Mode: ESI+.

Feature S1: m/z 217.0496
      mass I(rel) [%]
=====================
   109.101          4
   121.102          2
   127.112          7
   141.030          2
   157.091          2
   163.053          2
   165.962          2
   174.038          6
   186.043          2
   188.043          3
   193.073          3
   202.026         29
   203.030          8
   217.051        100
No annotation. Eluted at 344 s.

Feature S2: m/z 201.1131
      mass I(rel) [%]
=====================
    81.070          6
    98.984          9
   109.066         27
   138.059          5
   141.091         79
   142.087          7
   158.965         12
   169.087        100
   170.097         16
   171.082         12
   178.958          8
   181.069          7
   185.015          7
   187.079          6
Best ion formula, uncertain: C10H17O4+. Estimated probability 0.72. Eluted at 356 s.
Possible structures for C10H16O4 [M+H]+ (probability): dimethyl cyclohexane-1,1-dicarboxylate, COC(=O)C1(C(=O)OC)CCCCC1 0.07 | dimethyl cyclohexanedicarboxylate, COC(=O)C1CCC(C(=O)OC)CC1 0.06 | none of these 0.87
Annotated peaks: 81.070 C6H9+ | 109.066 C7H9O+ (loss of C3H8O3) | 141.091 C8H13O2+ (loss of C2H4O2) | 169.087 C9H13O3+ (loss of CH4O)

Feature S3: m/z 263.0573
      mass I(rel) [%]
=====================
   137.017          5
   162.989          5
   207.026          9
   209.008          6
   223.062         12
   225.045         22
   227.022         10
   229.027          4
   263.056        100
Likely siloxane background ion. Estimated probability 0.95. Eluted at 367 s.

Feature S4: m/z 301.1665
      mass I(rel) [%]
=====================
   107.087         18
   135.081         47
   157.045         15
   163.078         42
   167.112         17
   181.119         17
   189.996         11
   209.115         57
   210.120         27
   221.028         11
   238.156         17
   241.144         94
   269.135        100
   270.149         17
Losses from the precursor: C2H4O2 to 241.144. Eluted at 421 s.

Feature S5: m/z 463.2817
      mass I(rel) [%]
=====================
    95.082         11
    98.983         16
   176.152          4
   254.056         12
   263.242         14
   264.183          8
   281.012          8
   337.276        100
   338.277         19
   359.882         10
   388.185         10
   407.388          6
Best ion formula, uncertain: C23H44O7P+. Eluted at 534 s.

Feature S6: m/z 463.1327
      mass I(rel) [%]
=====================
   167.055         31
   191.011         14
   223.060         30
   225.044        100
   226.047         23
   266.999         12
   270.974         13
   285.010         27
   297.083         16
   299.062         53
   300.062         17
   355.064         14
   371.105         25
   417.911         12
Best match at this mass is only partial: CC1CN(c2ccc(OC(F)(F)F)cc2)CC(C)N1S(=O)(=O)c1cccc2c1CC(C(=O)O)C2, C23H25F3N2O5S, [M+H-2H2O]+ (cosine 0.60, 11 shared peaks). Eluted at 596 s.

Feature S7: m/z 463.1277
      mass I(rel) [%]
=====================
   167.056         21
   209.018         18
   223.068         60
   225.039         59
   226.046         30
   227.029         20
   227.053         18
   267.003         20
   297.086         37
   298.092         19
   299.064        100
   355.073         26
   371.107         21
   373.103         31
Best ion formula, uncertain: C23H22F3N2O3S+. This scan alone may not settle the call. Estimated probability 0.89. Eluted at 597 s.

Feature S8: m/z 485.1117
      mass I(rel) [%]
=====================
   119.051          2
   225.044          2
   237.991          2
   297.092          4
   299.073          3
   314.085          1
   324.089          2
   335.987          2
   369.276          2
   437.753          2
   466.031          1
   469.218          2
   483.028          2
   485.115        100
Best ion formula, uncertain: C23H21F3N2NaO3S+. Another ion of the same compound would help confirm this. Eluted at 597 s.

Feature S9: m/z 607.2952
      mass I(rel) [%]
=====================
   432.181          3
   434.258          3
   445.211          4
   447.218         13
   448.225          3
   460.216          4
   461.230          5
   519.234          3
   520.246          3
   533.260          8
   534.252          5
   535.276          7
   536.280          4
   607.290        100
Best ion formula, uncertain: C36H39N4O5+. This scan alone may not settle the call. Estimated probability 0.71. Eluted at 653 s.
Annotated peaks: 432.181 C26H26NO5+ | 434.258 C30H32N3+ | 519.234 C32H31N4O3+ (loss of C4H8O2) | 520.246 C34H34NO4+ (loss of C2H5N3O) | 536.280 C35H38NO4+ (loss of CHN3O) | 607.290 C36H39N4O5+ (precursor)

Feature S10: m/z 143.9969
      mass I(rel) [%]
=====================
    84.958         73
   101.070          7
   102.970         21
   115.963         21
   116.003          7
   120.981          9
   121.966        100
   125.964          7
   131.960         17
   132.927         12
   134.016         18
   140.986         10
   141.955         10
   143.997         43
Likely inorganic or metal-containing ion. Estimated probability 0.80. Eluted at 806 s.

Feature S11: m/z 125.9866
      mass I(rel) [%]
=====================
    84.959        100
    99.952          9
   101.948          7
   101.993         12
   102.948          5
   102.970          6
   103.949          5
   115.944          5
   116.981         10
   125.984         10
Probably not a sample metabolite as such: calcium adduct ion, CaC3H4NO2+. This scan alone may not settle the call. Estimated probability 0.87. Eluted at 806 s.

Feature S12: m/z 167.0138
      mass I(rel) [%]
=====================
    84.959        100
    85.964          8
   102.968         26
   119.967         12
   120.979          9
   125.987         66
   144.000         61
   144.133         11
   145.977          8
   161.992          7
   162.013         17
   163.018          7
Probably not a sample metabolite as such: manganese adduct ion, MnC6H10NO+. Estimated probability 0.63. Eluted at 812 s.

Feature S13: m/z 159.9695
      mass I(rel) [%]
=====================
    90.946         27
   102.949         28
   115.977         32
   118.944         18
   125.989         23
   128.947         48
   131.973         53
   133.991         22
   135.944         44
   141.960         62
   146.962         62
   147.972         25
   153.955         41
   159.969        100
Likely inorganic or metal-containing ion. This scan alone may not settle the call. Estimated probability 0.77. Eluted at 817 s.

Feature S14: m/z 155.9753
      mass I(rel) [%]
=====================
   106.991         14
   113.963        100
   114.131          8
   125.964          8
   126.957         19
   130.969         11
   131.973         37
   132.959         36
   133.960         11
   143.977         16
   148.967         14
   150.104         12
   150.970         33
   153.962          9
Probably not a sample metabolite as such: iron adduct ion, FeC4H6NO2+. This scan alone may not settle the call. Estimated probability 0.95. Eluted at 820 s.

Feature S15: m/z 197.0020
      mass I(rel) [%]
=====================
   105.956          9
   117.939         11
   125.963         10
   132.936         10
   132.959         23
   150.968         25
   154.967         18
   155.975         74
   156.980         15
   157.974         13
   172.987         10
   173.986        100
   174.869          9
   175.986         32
Likely inorganic or metal-containing ion. Estimated probability 0.80. Eluted at 822 s.

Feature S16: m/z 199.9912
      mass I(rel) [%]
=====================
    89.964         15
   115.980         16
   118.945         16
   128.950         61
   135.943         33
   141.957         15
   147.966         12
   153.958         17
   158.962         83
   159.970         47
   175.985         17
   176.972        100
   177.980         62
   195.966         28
Likely inorganic or metal-containing ion. Estimated probability 0.80. Eluted at 830 s.

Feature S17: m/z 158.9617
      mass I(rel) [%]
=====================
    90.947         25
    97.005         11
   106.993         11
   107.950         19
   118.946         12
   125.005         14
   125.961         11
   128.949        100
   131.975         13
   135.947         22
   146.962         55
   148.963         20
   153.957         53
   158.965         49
Likely inorganic or metal-containing ion. Estimated probability 0.80. Eluted at 836 s.

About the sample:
Organism: Citrus medica
Acquired on: maXis 4G
Material: leaf
Extract: ethanol
Strain: Citron
Title: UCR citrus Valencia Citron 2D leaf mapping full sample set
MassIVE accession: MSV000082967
